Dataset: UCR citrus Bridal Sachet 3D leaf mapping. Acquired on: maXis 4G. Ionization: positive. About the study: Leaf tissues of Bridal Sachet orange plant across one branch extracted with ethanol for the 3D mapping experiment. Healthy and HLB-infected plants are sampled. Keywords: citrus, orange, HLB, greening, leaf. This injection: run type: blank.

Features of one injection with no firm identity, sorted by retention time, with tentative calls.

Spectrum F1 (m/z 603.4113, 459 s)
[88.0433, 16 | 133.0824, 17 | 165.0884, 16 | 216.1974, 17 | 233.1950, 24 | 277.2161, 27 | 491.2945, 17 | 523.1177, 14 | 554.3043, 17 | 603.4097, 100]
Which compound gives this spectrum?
Composition C32H59O10+; not identified further. A better scan would help confirm this. Some main peaks are unassigned, so the spectrum may be mixed.

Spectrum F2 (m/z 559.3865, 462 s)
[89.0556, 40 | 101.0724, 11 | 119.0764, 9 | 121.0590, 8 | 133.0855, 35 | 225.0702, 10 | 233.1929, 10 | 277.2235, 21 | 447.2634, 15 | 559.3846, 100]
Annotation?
Tentative composition C30H55O9+. A better scan would help confirm this.

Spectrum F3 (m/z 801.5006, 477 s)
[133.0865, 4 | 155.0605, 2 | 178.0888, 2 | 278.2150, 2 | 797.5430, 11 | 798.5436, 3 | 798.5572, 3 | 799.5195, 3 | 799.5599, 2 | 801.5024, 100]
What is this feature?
Tentative composition C40H74NaO14+. This ion alone may not settle the call.
